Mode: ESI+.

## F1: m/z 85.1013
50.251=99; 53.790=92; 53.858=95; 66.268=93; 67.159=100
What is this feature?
Ion formula probably C6H13+. A better scan would help confirm this. Much of the strong signal is not assigned to this ion. The spectrum may be mixed. Retention time: 2.3 min. Collision energy 35.

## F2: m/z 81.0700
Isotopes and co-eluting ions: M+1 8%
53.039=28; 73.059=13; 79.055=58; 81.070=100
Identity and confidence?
The ion is C6H9+. Retention time: 2.4 min. Collision energy 35.

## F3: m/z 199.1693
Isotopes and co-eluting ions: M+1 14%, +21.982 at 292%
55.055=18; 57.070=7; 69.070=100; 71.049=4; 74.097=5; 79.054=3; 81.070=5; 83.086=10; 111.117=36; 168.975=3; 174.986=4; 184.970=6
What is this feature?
C12H23O2+; most likely C12H22O2 as [M+H]+. No structure assigned. Retention time: 2.4 min. Collision energy 35.
Peak assignments: 111.117 = C8H15+; 83.086 = C6H11+; 81.070 = C6H9+; 69.070 = C5H9+; 57.070 = C4H9+; 55.055 = C4H7+

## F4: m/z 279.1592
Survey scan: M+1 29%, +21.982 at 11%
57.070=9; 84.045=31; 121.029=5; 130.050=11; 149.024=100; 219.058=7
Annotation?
Likely Dibutyl phthalate, CCCCOC(=O)c1ccccc1C(=O)OCCCC or a close isomer (C16H22O4, [M+H]+). Likely class: Benzene and substituted derivatives. Retention time: 2.4 min. Collision energy 35.
Possible structures for C16H22O4 [M+H]+ (probability): Dibutyl phthalate, CCCCOC(=O)c1ccccc1C(=O)OCCCC: 0.75; Diisobutyl phthalate, CC(C)COC(=O)c1ccccc1C(=O)OCC(C)C: 0.06; none of these: 0.19
Peak assignments: 149.024 = C8H5O3+; 121.029 = C7H5O2+; 57.070 = C4H9+

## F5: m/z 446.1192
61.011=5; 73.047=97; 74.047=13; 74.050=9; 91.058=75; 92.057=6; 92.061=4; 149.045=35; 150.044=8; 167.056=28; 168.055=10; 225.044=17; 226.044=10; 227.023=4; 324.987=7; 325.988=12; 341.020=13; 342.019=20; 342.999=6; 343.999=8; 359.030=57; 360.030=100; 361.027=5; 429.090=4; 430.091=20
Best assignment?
Likely siloxane background ion. Retention time: 2.2 min. Collision energy 35.

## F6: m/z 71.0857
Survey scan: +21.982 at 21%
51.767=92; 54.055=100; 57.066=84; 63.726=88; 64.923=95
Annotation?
Ion formula probably C5H11+. Much of the strong signal is not assigned to this ion. Retention time: 2.2 min. Collision energy 35.

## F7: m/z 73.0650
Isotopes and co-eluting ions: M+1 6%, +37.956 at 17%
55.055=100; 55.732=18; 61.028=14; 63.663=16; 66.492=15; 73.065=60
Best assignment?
The ion is C4H9O+. Retention time: 2.4 min. Collision energy 35.
Possible structures for C4H8O [M+H]+ (probability): 2-methylpropanal, CC(C)C=O: 0.14; Butanone, CCC(C)=O: 0.08; none of these: 0.78
Peak assignments: 73.065 = C4H9O+ (precursor); 55.055 = C4H7+

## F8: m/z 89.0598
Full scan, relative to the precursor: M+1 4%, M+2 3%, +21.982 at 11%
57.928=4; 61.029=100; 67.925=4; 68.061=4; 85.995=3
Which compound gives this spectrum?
C4H9O2+; most likely C4H8O2 as [M+H]+. No structure assigned. Retention time: 2.3 min. Collision energy 35.
Possible structures for C4H8O2 [M+H]+ (probability): Ethyl acetate, CCOC(C)=O: 0.36; Isopropyl formate, CC(C)OC=O: 0.08; none of these: 0.56
Peak assignments: 61.029 = C2H5O2+

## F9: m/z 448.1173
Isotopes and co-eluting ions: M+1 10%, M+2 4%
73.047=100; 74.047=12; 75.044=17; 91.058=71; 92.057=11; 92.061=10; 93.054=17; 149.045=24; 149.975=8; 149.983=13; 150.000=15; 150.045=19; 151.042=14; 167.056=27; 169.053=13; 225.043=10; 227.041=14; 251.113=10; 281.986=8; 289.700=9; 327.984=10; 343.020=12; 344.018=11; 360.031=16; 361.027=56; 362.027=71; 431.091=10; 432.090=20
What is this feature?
Likely metal adduct ion. Retention time: 2.4 min. Collision energy 35.

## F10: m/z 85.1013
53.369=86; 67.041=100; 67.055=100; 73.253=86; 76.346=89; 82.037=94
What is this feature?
Ion formula probably C6H13+. Much of the strong signal is not assigned to this ion. The spectrum may be mixed. Retention time: 2.4 min. Collision energy 35.

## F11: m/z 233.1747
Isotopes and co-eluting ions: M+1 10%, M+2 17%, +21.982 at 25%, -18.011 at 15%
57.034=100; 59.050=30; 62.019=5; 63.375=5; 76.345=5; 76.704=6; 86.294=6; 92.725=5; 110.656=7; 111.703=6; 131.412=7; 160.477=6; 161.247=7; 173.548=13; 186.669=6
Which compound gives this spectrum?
The ion is C12H25O4+. Retention time: 2.3 min. Collision energy 35.
Possible structures (probability): CC=COC(C)COCC(C)OCC(C)O as [M+H]+ (in silico): 0.06; Tetrapropylene glycol, CC(O)COC(C)COC(C)COC(C)CO as [M+H-H2O]+: 0.04; none of these: 0.90
Peak assignments: 59.050 = C3H7O+; 57.034 = C3H5O+

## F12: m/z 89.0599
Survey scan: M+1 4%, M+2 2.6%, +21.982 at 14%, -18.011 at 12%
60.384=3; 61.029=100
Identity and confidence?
C4H9O2+; most likely C4H8O2 as [M+H]+. No structure assigned. A better scan would help confirm this. Retention time: 2.4 min. Collision energy 35.
Possible structures for C4H8O2 [M+H]+ (probability): Ethyl acetate, CCOC(C)=O: 0.45; Isopropyl formate, CC(C)OC=O: 0.08; 1,3-Dioxane, C1COCOC1: 0.03; none of these: 0.44
Peak assignments: 61.029 = C2H5O2+

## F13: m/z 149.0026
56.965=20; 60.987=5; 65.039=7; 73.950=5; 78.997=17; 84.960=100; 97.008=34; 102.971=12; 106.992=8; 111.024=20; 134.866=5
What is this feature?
Reads as calcium adduct ion (CaC5H5N2O+). The spectrum may be mixed. Retention time: 2.4 min. Collision energy 35.

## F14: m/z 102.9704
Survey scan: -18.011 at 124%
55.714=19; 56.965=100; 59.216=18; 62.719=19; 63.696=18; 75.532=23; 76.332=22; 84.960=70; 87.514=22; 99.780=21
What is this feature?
Likely inorganic or metal-containing ion. Retention time: 2.4 min. Collision energy 35.

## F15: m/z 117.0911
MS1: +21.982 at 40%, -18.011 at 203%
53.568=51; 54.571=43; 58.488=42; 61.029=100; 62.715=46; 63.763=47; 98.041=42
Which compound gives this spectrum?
The ion is C6H13O2+. A better scan would help confirm this. Much of the strong signal is not assigned to this ion. Retention time: 2.4 min. Collision energy 35.

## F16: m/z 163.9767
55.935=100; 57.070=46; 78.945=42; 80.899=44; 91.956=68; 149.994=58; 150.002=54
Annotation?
Likely inorganic or metal-containing ion. A better scan would help confirm this. Retention time: 2.3 min. Collision energy 35.

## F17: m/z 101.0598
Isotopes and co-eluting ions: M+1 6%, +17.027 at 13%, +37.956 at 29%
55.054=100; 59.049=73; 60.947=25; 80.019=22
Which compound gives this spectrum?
C5H9O2+; most likely C5H8O2 as [M+H]+. No structure assigned. Retention time: 2.3 min. Collision energy 35.
Possible structures for C5H8O2 [M+H]+ (probability): CCC(=O)C(C)=O: 0.33; Acetylacetone, CC(=O)CC(C)=O: 0.09; Allyl acetate, C=CCOC(C)=O: 0.05; none of these: 0.53
Peak assignments: 59.049 = C3H7O+; 55.054 = C4H7+

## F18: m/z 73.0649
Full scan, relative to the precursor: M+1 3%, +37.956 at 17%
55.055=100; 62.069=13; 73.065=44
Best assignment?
The ion is C4H9O+. Retention time: 2.3 min. Collision energy 35.
Possible structures for C4H8O [M+H]+ (probability): 2-methylpropanal, CC(C)C=O: 0.11; Butanone, CCC(C)=O: 0.05; Butanal, CCCC=O: 0.03; none of these: 0.81
Peak assignments: 73.065 = C4H9O+ (precursor); 55.055 = C4H7+

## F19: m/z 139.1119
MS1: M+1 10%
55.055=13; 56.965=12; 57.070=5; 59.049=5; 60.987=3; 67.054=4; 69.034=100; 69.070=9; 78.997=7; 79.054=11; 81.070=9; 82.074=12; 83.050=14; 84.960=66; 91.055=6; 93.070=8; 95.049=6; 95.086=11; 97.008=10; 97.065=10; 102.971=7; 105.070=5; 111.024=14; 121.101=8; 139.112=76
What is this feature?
C9H15O+; most likely C9H14O as [M+H]+. No structure assigned. Likely class: Organooxygen compounds. Retention time: 2.4 min. Collision energy 35.
Possible structures for C9H14O [M+H]+ (probability): Isophorone, CC1=CC(=O)CC(C)(C)C1: 0.49; 3,4,5-trimethylcyclohex-2-en-1-one, CC1=CC(=O)CC(C)C1C: 0.09; 3,5-dimethylcyclohept-2-en-1-one, CC1=CC(=O)CCC(C)C1: 0.05; 5-ethyl-3-methylcyclohex-2-en-1-one, CCC1CC(=O)C=C(C)C1: 0.05; none of these: 0.32
Peak assignments: 139.112 = C9H15O+ (precursor); 121.101 = C9H13+; 105.070 = C8H9+; 97.065 = C6H9O+; 95.086 = C7H11+; 95.049 = C6H7O+; 93.070 = C7H9+; 91.055 = C7H7+; 83.050 = C5H7O+; 81.070 = C6H9+; 79.054 = C6H7+; 69.070 = C5H9+; 69.034 = C4H5O+; 59.049 = C3H7O+; 57.070 = C4H9+; 55.055 = C4H7+

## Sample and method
Species: Vibrio cholerae
MS platform: Thermo Fusion Orbitrap
Strain: N16961 background
Material: bacterial cells
Method: rp pos
Run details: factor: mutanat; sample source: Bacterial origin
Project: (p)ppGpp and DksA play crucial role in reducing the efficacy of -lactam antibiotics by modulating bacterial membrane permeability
